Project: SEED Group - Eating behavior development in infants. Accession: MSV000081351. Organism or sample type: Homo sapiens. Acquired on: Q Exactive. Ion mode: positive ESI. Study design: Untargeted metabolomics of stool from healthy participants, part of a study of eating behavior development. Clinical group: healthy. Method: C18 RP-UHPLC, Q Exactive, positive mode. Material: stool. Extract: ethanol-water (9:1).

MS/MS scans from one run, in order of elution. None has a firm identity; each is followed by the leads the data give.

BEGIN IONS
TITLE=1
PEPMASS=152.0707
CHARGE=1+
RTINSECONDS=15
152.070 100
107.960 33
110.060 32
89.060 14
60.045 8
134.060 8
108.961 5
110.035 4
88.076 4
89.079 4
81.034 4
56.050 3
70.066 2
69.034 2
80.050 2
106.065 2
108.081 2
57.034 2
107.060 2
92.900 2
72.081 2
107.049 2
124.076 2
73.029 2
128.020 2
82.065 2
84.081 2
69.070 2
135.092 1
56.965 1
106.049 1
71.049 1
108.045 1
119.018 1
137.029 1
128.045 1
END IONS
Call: Ion C8H10NO2+, likely [M+H]+ of C8H9NO2; structure open.

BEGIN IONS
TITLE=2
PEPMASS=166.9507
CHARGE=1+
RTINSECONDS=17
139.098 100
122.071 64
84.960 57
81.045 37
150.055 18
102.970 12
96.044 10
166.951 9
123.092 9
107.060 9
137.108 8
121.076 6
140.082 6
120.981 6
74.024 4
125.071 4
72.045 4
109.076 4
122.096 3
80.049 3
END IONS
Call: Likely inorganic or metal-containing ion. A better scan would help confirm this. Estimated probability 0.78.

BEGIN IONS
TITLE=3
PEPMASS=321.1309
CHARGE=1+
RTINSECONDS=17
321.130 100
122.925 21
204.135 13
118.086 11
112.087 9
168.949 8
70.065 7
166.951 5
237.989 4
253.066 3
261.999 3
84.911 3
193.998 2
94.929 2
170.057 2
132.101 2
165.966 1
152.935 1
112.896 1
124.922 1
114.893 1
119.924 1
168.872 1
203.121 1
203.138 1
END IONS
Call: Low-mass fragments fit 118.086 C5H12NO2+, 112.087 C5H10N3+, 70.065 C4H8N+.

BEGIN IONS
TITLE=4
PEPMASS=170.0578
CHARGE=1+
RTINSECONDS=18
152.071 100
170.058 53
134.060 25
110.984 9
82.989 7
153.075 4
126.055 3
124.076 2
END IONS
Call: Tentative composition C6H13KNO2+. This ion alone may not settle the call. Much of the strong signal is not assigned to this ion.

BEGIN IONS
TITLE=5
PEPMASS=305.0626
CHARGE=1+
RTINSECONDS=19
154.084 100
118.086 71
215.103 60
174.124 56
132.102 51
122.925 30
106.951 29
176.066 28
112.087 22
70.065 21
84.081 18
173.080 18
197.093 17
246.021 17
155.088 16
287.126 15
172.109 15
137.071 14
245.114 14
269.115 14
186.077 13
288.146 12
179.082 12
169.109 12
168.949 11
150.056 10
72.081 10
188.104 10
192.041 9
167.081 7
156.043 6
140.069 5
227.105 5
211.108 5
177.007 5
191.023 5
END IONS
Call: Low-mass fragments fit 167.081 C8H11N2O2+, 118.086 C5H12NO2+, 84.081 C5H10N+, 72.081 C4H10N+, 70.065 C4H8N+.

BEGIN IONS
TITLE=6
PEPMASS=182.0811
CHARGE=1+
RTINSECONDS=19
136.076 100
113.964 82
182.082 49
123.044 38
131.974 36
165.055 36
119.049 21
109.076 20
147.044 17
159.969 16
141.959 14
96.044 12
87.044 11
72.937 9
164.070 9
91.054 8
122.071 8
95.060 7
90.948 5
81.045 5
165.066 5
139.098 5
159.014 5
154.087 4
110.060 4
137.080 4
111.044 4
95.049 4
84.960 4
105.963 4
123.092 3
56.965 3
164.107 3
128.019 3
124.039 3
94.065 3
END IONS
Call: [M+H]+ of C9H11NO3; probably Tyrosine, NC(Cc1ccc(O)cc1)C(=O)O or a near isomer. Estimated probability 0.79.
Peaks:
- 182.082 C9H12NO3+ (precursor)
- 165.055 C9H9O3+ (NH3 lost)
- 164.070 C9H10NO2+ (H2O lost)
- 154.087 C8H12NO2+ (CO lost)
- 147.044 C9H7O2+ (H2O + NH3 lost)
- 136.076 C8H10NO+ (CH2O2 lost)
- 123.044 C7H7O2+ (C2H5NO lost)
- 119.049 C8H7O+ (CH5NO2 lost)
- 110.060 C6H8NO+ (C3H4O2 lost)
- 96.044 C5H6NO+ (C4H6O2 lost)
- 91.054 C7H7+ (C2H5NO3 lost)
- 87.044 C4H7O2+ (C5H5NO lost)
Chance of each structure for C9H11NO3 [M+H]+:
- Tyrosine, NC(Cc1ccc(O)cc1)C(=O)O: 0.33
- something else: 0.67

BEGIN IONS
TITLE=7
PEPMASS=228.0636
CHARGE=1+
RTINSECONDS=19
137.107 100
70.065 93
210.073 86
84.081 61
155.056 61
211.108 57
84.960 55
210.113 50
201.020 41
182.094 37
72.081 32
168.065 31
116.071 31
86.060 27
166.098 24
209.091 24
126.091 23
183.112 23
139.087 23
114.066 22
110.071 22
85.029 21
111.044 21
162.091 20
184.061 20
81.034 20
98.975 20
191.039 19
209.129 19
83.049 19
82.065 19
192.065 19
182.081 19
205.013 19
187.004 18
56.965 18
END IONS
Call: Low-mass fragments fit 139.087 C7H11N2O+, 116.071 C5H10NO2+, 114.066 C4H8N3O+, 111.044 C6H7O2+, 110.071 C5H8N3+, 86.060 C4H8NO+, 85.029 C4H5O2+, 84.081 C5H10N+, 83.049 C5H7O+, 82.065 C5H8N+, 81.034 C5H5O+, 72.081 C4H10N+, 70.065 C4H8N+.

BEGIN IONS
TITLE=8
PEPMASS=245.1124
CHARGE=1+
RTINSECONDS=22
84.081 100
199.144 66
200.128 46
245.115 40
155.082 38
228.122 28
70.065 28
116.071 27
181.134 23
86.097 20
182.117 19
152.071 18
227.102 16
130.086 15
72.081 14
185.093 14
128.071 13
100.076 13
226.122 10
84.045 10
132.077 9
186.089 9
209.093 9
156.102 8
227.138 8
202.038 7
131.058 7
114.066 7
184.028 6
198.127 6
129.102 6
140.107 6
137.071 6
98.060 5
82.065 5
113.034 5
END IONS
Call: Tentative composition C10H17N2O5+. Class: Carboxylic acids and derivatives. Estimated probability 0.77.
Peaks:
- 245.115 C10H17N2O5+ (precursor)
- 227.102 C10H15N2O4+ (H2O lost)
- 209.093 C10H13N2O3+ (2 H2O lost)
- 185.093 C8H13N2O3+ (C2H4O2 lost)
- 156.102 C8H14NO2+ (C2H3NO3 lost)
- 155.082 C7H11N2O2+ (C3H6O3 lost)
- 152.071 C8H10NO2+ (C2H7NO3 lost)
- 140.107 C8H14NO+
- 137.071 C7H9N2O+
- 130.086 C6H12NO2+
- 129.102 C6H13N2O+
- 128.071 C6H10NO2+
- 116.071 C5H10NO2+
- 113.034 C4H5N2O2+
- 100.076 C5H10NO+
- 98.060 C5H8NO+
- 86.097 C5H12N+
- 84.081 C5H10N+
- 84.045 C4H6NO+
- 82.065 C5H8N+
- 72.081 C4H10N+
- 70.065 C4H8N+
